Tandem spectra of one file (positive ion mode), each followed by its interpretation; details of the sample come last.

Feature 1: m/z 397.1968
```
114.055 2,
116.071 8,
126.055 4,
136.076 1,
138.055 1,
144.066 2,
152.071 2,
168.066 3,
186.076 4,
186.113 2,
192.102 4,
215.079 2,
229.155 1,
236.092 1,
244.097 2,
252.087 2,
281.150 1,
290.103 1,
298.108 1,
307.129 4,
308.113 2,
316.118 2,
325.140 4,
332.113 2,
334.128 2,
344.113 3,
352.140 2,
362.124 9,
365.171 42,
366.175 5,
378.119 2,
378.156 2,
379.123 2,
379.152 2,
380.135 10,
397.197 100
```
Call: Precursor loses CH4O to 365.171. Small ions: 168.066 C8H10NO3+, 152.071 C8H10NO2+, 116.071 C5H10NO2+. Ranked ion formulas (unconfirmed): C19H29N2O7+ 0.39. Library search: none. It comes off at 154 s.

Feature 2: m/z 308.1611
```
112.076 1,
120.081 1,
126.055 13,
127.050 5 "C5H7N2O2+",
130.065 1,
138.055 1,
155.118 13 "C8H15N2O+",
166.087 4,
176.071 8 "C10H10NO2+",
177.074 2,
178.086 2,
181.097 1,
183.113 100 "C9H15N2O2+",
184.117 4,
192.102 9 "C11H14NO2+",
202.086 1,
206.081 5 "C11H12NO3+",
217.098 2,
219.089 5,
220.097 6 "C12H14NO3+",
230.082 1,
232.097 1,
237.124 10 "C12H17N2O3+",
244.097 2,
245.129 9 "C14H17N2O2+",
246.132 5,
248.092 19 "C13H14NO4+",
249.096 2,
262.108 2,
263.139 1,
272.092 4,
276.087 2,
290.103 10,
290.151 5 "C15H20N3O3+",
291.106 1,
308.161 77 "precursor"
```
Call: Ion formula probably C15H22N3O4+. It comes off at 155 s.

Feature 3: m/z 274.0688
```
114.092 1,
126.055 1,
164.071 1,
180.066 3 "C9H10NO3+",
228.124 1,
234.076 2 "C12H12NO4+",
244.059 1 "C11H11NNaO4+",
256.058 16 "C12H11NNaO4+",
257.061 1,
274.069 100 "precursor"
```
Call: Ion formula probably C12H13NNaO5+. It comes off at 155 s.

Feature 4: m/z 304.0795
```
100.076 2,
134.060 1,
138.055 1,
141.091 2,
146.081 7 "C6H12NO3+",
148.037 1,
155.034 2,
158.021 1,
160.037 12 "C7H7NNaO2+",
188.068 2,
202.048 11 "C9H9NNaO3+",
203.056 6 "C8H11O6+",
204.090 2,
206.118 2,
212.107 11,
213.111 33,
214.087 3,
214.114 4,
215.095 4,
216.064 5 "C10H11NNaO3+",
232.085 3,
234.074 1,
240.102 2,
242.118 31,
243.122 2,
258.113 7,
260.090 100 "C12H15NNaO4+",
261.093 8,
277.116 2,
285.153 1,
286.072 3,
286.107 7,
286.131 2,
286.165 1,
287.103 1,
304.080 50 "precursor"
```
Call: C13H15NNaO6+; most likely C13H15NO6 as [M+Na]+. No structure assigned. A better scan would help confirm this. It comes off at 159 s.

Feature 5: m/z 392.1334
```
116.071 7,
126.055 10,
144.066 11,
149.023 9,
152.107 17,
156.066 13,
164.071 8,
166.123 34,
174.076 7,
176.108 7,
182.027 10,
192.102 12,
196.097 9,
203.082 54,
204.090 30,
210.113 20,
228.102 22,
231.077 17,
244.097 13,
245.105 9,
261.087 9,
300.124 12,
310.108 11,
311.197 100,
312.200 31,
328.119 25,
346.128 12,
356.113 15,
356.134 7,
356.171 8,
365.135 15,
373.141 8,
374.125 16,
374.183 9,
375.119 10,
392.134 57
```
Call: Precursor loses 2 H2O to 356.113, CH2O2 to 346.128, CH2O2 + H2O to 328.119. Small ions: 166.123 C10H16NO+, 156.066 C7H10NO3+, 152.107 C9H14NO+, 144.066 C6H10NO3+, 116.071 C5H10NO2+. Formula: undetermined. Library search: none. It comes off at 160 s.

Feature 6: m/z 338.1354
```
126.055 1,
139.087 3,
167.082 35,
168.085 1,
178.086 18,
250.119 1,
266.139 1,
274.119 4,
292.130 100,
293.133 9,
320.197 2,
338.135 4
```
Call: Precursor loses CH2O2 to 292.130. Ranked ion formulas (unconfirmed): C15H20N3O6+ 0.73. Top candidate: [M+H]+ of C15H19N3O6. Assuming C15H20N3O6+: fragment formulas: 292.130 C14H18N3O4+, 178.086 C10H12NO2+, 167.082 C8H11N2O2+. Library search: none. It comes off at 160 s.

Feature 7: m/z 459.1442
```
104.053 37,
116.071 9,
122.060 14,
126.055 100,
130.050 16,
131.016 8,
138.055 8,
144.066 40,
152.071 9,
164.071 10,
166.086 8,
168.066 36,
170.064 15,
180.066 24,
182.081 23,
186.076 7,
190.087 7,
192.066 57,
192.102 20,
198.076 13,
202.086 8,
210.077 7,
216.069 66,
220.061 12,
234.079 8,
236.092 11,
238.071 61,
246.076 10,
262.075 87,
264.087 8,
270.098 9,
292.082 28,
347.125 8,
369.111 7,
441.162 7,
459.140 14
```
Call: Small ions: 168.066 C8H10NO3+, 152.071 C8H10NO2+, 144.066 C6H10NO3+, 138.055 C7H8NO2+, 130.050 C5H8NO3+, 122.060 C7H8NO+, 116.071 C5H10NO2+. Ranked ion formulas (unconfirmed): C19H27N2O9S+ 0.28. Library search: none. It comes off at 162 s.

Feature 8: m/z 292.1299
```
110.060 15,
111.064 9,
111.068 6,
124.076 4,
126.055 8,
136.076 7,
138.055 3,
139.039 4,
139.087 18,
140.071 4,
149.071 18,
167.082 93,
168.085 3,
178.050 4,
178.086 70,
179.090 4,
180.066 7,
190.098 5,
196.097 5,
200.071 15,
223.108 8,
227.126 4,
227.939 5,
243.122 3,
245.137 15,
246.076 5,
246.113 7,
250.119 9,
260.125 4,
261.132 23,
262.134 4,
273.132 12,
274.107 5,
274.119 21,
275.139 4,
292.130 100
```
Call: Precursor loses H2O to 274.119, C2H2O to 250.119. Small ions: 167.082 C8H11N2O2+, 139.087 C7H11N2O+, 136.076 C8H10NO+, 110.060 C6H8NO+. Ranked ion formulas (unconfirmed): C14H18N3O4+ 0.27. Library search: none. It comes off at 162 s.

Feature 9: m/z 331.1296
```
116.071 18 "C5H10NO2+",
126.055 5,
130.050 6 "C5H8NO3+",
133.032 6,
148.061 19 "C5H10NO4+",
168.066 7 "C8H10NO3+",
186.076 10 "C8H12NO4+",
186.092 6 "C12H12NO+",
188.071 9 "C11H10NO2+",
190.086 39 "C11H12NO2+",
192.102 6 "C11H14NO2+",
197.105 9 "C10H15NO3+•",
202.087 7 "C12H12NO2+",
214.071 10 "C9H12NO5+",
236.092 33 "C12H14NO4+",
237.096 13,
240.123 8,
244.097 13 "C14H14NO3+",
258.134 7,
268.118 17,
271.082 11,
284.150 7,
285.124 8 "C16H17N2O3+",
286.108 14 "C16H16NO4+",
286.129 19,
287.139 15 "C16H19N2O3+",
296.113 9,
298.108 5,
303.135 12 "C16H19N2O4+",
312.124 5,
312.145 8,
313.118 17 "C17H17N2O4+",
314.103 8 "C17H16NO5+",
314.123 22,
314.159 7,
331.129 100 "precursor"
```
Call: Ion formula probably C17H19N2O5+. It comes off at 163 s.

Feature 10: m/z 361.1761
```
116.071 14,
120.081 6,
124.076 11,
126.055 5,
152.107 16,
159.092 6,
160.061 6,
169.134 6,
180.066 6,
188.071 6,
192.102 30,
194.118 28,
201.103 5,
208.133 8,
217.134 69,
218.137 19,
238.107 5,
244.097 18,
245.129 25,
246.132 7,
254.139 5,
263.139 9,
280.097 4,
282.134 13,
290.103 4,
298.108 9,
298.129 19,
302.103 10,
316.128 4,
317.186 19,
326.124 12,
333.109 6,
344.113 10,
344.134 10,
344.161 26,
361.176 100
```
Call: Precursor loses CO2 to 317.186, C3H9N to 302.103. Small ions: 169.134 C9H17N2O+, 160.061 C6H10NO4+, 159.092 C10H11N2+, 152.107 C9H14NO+, 124.076 C7H10NO+, 120.081 C8H10N+, 116.071 C5H10NO2+. Ranked ion formulas (unconfirmed): C19H25N2O5+ 0.24. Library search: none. It comes off at 163 s.

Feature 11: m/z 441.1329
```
104.053 29 "C4H10NS+",
126.055 10,
128.071 29 "C6H10NO2+",
130.050 10 "C5H8NO3+",
133.032 8 "C5H9O2S+",
162.055 28 "C9H8NO2+",
164.071 14 "C9H10NO2+",
168.066 9 "C8H10NO3+",
170.081 65 "C8H12NO3+",
186.076 8 "C8H12NO4+",
192.102 17 "C11H14NO2+",
210.059 6 "C10H12NO2S+",
214.071 11 "C9H12NO5+",
216.069 8 "C9H14NO3S+",
218.085 62 "C9H16NO3S+",
220.097 19 "C12H14NO3+",
230.082 12 "C13H12NO3+",
232.097 27 "C13H14NO3+",
234.079 6,
246.077 12 "C13H12NO4+",
248.092 32 "C13H14NO4+",
262.075 100 "C10H16NO5S+",
263.078 7,
264.087 10 "C13H14NO5+",
274.072 7 "C14H12NO5+",
276.087 34 "C14H14NO5+",
292.082 8 "C14H14NO6+",
322.075 7 "C15H16NO5S+",
331.129 21 "C17H19N2O5+",
357.109 30 "C18H17N2O6+",
375.119 18 "C18H19N2O7+",
405.112 12 "C19H21N2O6S+",
406.150 11,
422.145 9,
423.122 16 "C19H23N2O7S+",
423.150 6
```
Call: Ion formula probably C19H25N2O8S+. It comes off at 164 s.

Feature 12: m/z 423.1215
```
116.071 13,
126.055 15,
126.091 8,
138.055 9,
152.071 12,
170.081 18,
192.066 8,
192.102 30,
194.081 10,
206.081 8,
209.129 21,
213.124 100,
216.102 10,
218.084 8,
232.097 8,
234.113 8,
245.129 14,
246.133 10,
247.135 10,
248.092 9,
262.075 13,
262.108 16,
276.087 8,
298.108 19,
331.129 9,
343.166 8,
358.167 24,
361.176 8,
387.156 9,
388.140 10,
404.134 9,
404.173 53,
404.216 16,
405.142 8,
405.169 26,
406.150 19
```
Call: Small ions: 170.081 C8H12NO3+, 152.071 C8H10NO2+, 138.055 C7H8NO2+, 126.091 C7H12NO+, 116.071 C5H10NO2+. Formula: undetermined. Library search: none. It comes off at 164 s.

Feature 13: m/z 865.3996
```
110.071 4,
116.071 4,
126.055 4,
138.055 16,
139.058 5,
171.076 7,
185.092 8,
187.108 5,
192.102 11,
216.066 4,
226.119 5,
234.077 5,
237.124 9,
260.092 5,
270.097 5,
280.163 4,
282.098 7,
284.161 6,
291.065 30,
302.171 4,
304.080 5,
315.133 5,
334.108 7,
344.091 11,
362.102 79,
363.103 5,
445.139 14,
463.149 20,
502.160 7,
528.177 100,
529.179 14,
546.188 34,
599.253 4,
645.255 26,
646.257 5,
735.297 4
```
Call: Small ions: 171.076 C7H11N2O3+, 138.055 C7H8NO2+. Formula: undetermined. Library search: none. It comes off at 166 s.

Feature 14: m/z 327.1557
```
116.071 1,
126.055 3,
138.055 2,
158.097 6 "C11H12N+",
164.071 13 "C9H10NO2+",
166.086 3,
171.077 3,
180.066 1,
182.081 3,
185.107 1,
192.066 21 "C10H10NO3+",
192.102 4 "C11H14NO2+",
196.097 7 "C10H14NO3+",
197.100 1,
210.076 29 "C10H12NO4+",
211.080 1,
211.108 1,
218.081 2,
220.061 6,
236.092 7 "C12H14NO4+",
238.071 9 "C11H12NO5+",
238.131 1,
248.128 1,
262.108 1,
264.087 2,
280.118 3,
282.098 100 "C13H16NO6+",
282.130 3,
283.101 8,
310.129 2,
311.139 1,
327.155 2 "precursor"
```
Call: Ion formula probably C15H23N2O6+. It comes off at 167 s.

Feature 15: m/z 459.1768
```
110.071 2,
116.071 3,
124.076 4 "C7H10NO+",
126.055 6,
126.091 3 "C7H12NO+",
128.071 4 "C6H10NO2+",
138.055 3 "C7H8NO2+",
144.066 7 "C6H10NO3+",
152.071 5 "C8H10NO2+",
170.081 69 "C8H12NO3+",
171.085 3,
180.066 3 "C9H10NO3+",
180.102 2,
182.081 2,
188.071 2,
192.066 2,
192.102 13 "C11H14NO2+",
193.106 5,
194.117 3 "C11H16NO2+",
198.076 3 "C9H12NO4+",
205.097 3 "C11H13N2O2+",
222.076 2,
224.092 2,
236.092 3 "C12H14NO4+",
238.071 3,
244.097 4 "C14H14NO3+",
246.113 3,
278.103 3,
293.114 9 "C14H17N2O5+",
300.123 2,
378.211 2,
397.176 2,
413.171 6 "C22H25N2O6+",
441.166 3 "C23H25N2O7+",
442.150 3,
459.176 100 "precursor"
```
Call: C23H27N2O8+; most likely C23H26N2O8 as [M+H]+. No structure assigned. It comes off at 168 s.

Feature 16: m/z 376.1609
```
121.065 4,
128.071 8 "C6H10NO2+",
144.066 9 "C6H10NO3+",
156.066 24 "C7H10NO3+",
174.076 58 "C7H12NO4+",
187.076 10 "C12H11O2+",
198.076 4 "C9H12NO4+",
202.071 13 "C8H12NO5+",
226.071 4,
230.066 31 "C9H12NO6+",
230.118 4 "C14H16NO2+",
244.097 5 "C14H14NO3+",
248.128 4 "C14H18NO3+",
256.082 8 "C11H14NO6+",
266.139 23 "C14H20NO4+",
270.113 8,
276.124 5 "C15H18NO4+",
284.150 24 "C14H22NO5+",
294.134 29 "C15H20NO5+",
298.108 4,
304.118 31 "C16H18NO5+",
312.144 100 "C15H22NO6+",
313.148 12,
316.118 33,
317.122 4,
322.129 6 "C16H20NO6+",
328.139 9 "C15H22NO7+",
330.134 5,
330.155 5 "C15H24NO7+",
340.140 66 "C16H22NO7+",
341.143 7,
358.129 31,
358.150 48 "C16H24NO8+",
359.131 5,
359.155 6,
376.160 4 "precursor"
```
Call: Ion formula probably C16H26NO9+. It comes off at 171 s.

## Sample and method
Organism or sample type: Herbiconiux sp. YR403
Mass spectrometer: Q Exactive
Run details: medium: R2A; extract: methanol-water (1:1); method: C18 reverse phase, positive mode, Q Exactive; material: culture supernatant; strain: Herbiconiux sp. YR403
Study: Populus trees 153 microbial isolates
